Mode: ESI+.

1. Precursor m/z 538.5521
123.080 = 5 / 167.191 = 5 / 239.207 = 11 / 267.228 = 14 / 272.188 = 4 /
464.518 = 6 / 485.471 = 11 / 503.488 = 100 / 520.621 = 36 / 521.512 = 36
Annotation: Ion formula C35H72NO2+; adduct and structure open. This scan alone may not settle the call. Much of the strong signal is not assigned to this ion. RT = 62.2 min

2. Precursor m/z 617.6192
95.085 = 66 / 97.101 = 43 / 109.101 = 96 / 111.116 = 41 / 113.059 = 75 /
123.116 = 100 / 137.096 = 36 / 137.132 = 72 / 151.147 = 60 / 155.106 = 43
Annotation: Tentative formulas, best first: C42H81O2+ (96% of fragment height). Assuming C42H81O2+: main product ions: 155.106 C9H15O2+, 151.147 C11H19+, 137.132 C10H17+, 137.096 C9H13O+, 123.116 C9H15+, 113.059 C6H9O2+, 111.116 C8H15+, 109.101 C8H13+, 97.101 C7H13+, 95.085 C7H11+. RT = 66.9 min

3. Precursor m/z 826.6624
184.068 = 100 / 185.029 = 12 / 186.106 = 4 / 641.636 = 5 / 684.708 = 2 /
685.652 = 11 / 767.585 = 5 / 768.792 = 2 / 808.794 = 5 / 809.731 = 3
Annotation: Tentative composition C48H93NO7P+. Much of the strong signal is not assigned to this ion. RT = 61.9 min

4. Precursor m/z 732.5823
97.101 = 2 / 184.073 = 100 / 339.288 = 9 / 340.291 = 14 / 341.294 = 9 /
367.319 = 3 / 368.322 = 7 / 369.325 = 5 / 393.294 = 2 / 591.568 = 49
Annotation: Tentative composition C41H83NO7P+. Likely class: Glycerophospholipids. RT = 61.7 min.
Annotated peaks: 184.073 C5H15NO4P+; 339.288 C21H39O3+; 591.568 C39H75O3+

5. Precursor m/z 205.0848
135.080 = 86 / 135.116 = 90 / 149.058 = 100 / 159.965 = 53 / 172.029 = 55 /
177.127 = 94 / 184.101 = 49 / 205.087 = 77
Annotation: Tentative composition C12H13O3+. RT = 61.2 min

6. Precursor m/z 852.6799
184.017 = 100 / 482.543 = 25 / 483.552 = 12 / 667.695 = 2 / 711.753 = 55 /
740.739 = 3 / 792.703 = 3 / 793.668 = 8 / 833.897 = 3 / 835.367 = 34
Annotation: Tentative composition C50H95NO7P+. RT = 63.8 min

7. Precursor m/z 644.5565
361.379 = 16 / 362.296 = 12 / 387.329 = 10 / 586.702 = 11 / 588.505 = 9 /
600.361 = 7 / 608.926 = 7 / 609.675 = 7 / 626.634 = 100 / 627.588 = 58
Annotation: Reads as inorganic or metal-containing ion. RT = 62.4 min

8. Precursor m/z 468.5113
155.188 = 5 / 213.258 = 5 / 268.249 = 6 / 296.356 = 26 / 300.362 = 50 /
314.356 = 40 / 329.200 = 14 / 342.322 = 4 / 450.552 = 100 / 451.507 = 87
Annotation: Tentative composition C31H66NO+. This scan alone may not settle the call. RT = 63.6 min

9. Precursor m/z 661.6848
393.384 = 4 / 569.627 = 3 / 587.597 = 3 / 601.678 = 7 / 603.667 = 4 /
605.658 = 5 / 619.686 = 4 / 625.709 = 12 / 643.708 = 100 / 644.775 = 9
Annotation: Reads as inorganic or metal-containing ion. RT = 67.3 min

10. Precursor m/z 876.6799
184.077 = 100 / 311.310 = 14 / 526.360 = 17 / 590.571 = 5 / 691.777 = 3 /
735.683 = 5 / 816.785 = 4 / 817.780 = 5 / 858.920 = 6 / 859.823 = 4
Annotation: Tentative composition C52H95NO7P+. RT = 64.0 min

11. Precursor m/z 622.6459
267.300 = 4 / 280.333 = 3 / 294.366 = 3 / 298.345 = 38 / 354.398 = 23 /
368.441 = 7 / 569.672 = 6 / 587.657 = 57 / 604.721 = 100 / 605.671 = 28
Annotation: Ion formula C41H84NO2+; adduct and structure open. This scan alone may not settle the call. Much of the strong signal is not assigned to this ion. RT = 67.4 min

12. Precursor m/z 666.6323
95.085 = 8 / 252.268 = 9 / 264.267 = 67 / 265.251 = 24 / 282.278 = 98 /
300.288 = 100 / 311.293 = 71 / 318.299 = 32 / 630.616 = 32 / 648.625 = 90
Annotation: Tentatively the lipid Cer 42:1;O3 (C42H83NO4, [M+H]+). RT = 63.7 min.
Annotated peaks: 95.085 C7H11+; 252.268 C17H34N+; 264.267 C18H34N+; 265.251 C18H33O+; 282.278 C18H36NO+; 300.288 C18H38NO2+; 311.293 C20H39O2+; 318.299 C18H40NO3+; 630.616 C42H80NO2+; 648.625 C42H82NO3+

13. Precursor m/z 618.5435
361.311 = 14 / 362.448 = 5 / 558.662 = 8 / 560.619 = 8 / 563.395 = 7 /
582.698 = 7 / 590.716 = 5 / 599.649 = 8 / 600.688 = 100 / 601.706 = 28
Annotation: Reads as inorganic or metal-containing ion. RT = 62.1 min

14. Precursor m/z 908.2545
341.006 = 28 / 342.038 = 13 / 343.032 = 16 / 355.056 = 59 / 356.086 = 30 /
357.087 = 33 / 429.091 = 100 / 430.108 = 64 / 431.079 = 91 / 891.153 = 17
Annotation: Reads as siloxane background ion. This scan alone may not settle the call. RT = 67.3 min

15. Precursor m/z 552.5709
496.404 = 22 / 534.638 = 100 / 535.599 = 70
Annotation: Tentative composition C36H74NO2+. This scan alone may not settle the call. RT = 64.2 min

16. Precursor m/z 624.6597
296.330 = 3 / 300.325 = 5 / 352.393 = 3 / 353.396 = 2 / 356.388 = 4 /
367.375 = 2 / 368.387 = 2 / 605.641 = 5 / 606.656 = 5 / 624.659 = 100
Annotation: Tentative composition C41H86NO2+. This scan alone may not settle the call. RT = 65.7 min.
Annotated peaks: 296.330 C20H42N+; 300.325 C19H42NO+; 352.393 C24H50N+; 356.388 C23H50NO+; 368.387 C24H50NO+; 624.659 C41H86NO2+ precursor

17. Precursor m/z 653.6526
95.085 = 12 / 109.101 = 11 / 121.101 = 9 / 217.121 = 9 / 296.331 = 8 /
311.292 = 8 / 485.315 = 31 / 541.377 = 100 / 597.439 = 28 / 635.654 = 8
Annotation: By mass alone: 121.101 C9H13+, 109.101 C8H13+, 95.085 C7H11+. RT = 62.6 min

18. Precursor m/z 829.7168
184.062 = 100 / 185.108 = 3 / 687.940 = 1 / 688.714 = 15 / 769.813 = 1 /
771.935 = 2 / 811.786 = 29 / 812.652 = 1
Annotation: Tentative composition C48H97N2O8+. This scan alone may not settle the call. RT = 65.4 min.
Annotated peaks: 184.062 C11H8N2O+•

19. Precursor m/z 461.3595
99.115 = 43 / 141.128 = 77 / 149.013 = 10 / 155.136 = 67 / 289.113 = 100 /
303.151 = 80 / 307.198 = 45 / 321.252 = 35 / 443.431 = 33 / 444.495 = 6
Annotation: Ion formula C29H49O4+; adduct and structure open. This scan alone may not settle the call. Much of the strong signal is not assigned to this ion. RT = 67.2 min

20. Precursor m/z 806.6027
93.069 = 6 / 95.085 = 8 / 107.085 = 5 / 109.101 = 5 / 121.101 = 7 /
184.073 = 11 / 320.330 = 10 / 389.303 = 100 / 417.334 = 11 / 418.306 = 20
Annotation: Tentative composition C47H85NO7P+. RT = 61.0 min.
Annotated peaks: 93.069 C7H9+; 95.085 C7H11+; 107.085 C8H11+; 109.101 C8H13+; 121.101 C9H13+; 184.073 C5H15NO4P+; 320.330 C22H42N+; 389.303 C25H41O3+; 417.334 C27H45O3+; 418.306 C22H45NO4P+

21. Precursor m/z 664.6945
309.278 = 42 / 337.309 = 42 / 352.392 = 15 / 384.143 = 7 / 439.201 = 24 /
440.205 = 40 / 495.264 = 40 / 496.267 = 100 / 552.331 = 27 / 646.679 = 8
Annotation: Not annotated. RT = 65.8 min

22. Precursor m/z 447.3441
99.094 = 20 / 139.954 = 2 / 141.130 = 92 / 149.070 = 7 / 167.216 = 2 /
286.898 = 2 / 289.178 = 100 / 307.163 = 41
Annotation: Tentative composition C28H47O4+. Much of the strong signal is not assigned to this ion. RT = 64.2 min

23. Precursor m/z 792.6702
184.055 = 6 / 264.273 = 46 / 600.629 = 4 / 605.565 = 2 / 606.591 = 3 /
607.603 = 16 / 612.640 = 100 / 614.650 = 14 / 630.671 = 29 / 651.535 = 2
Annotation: Tentatively the lipid HexCer 42:2;O2 (C48H91NO8, [M+H-H2O]+). This scan alone may not settle the call. RT = 62.4 min.
Annotated peaks: 607.603 C43H77N+•; 612.640 C43H82N+

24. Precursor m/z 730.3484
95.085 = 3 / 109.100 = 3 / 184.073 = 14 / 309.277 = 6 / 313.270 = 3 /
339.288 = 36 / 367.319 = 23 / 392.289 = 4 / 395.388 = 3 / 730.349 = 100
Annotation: By mass alone: 109.100 C8H13+, 95.085 C7H11+. RT = 62.8 min

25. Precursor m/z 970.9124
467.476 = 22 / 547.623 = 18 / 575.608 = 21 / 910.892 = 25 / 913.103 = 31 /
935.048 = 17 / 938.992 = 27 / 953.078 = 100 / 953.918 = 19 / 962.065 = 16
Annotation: Tentative composition C63H120NO5+. RT = 67.2 min

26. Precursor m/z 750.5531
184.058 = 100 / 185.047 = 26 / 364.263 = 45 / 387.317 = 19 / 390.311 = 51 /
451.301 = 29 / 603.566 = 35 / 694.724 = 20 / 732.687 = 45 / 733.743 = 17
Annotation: Tentative formulas, best first: C40H82NO7P2+ (62% of fragment height). RT = 62.7 min

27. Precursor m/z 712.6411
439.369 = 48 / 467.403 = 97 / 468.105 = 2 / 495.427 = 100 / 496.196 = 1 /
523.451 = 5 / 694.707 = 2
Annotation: Ion formula C43H86NO6+; adduct and structure open. RT = 68.2 min

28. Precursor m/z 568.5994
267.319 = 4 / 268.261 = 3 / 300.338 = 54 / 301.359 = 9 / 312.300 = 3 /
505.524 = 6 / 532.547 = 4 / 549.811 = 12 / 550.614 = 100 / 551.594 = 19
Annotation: Tentative composition C37H78NO2+. This scan alone may not settle the call. RT = 60.7 min

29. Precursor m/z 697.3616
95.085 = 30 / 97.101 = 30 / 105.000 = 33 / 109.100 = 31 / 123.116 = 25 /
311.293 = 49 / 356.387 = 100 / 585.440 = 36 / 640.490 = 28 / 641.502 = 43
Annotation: By mass alone: 123.116 C9H15+, 109.100 C8H13+, 97.101 C7H13+, 95.085 C7H11+. RT = 65.5 min

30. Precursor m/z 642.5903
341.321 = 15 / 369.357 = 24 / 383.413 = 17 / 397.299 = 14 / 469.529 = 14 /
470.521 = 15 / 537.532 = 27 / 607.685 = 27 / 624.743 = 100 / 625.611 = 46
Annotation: Reads as inorganic or metal-containing ion. RT = 64.6 min

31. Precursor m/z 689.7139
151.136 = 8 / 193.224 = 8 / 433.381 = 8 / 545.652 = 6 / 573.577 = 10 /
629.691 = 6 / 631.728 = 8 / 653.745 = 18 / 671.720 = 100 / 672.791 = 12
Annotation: Reads as inorganic or metal-containing ion. RT = 67.3 min

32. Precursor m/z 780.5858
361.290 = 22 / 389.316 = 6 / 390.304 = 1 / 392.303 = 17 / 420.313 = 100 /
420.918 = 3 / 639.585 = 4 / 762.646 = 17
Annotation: Tentative composition C45H83NO7P+. RT = 61.9 min

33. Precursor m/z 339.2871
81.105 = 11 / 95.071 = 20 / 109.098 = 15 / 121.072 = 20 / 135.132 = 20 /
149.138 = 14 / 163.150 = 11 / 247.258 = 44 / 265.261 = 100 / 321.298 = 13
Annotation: Ion formula C21H39O3+; adduct and structure open. This scan alone may not settle the call. RT = 62.3 min

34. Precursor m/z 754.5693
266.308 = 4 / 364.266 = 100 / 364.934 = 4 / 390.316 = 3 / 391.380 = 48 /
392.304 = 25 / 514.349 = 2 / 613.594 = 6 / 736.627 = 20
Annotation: Tentative composition C43H81NO7P+. RT = 59.9 min

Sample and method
Species: Homo sapiens
Instrument: LTQ Orbitrap Velos
Sample metadata: treatment: icMERS-CoV infection; extract: MPLEx chloroform phase (lipids); method: lipidomics, positive mode, HSS T3 column, LTQ Orbitrap Velos; material: primary human microvascular endothelial cells; time: 36 h
Study: Primary human microvascular endothelial cells lipidome response to an icMERS (GNPS)
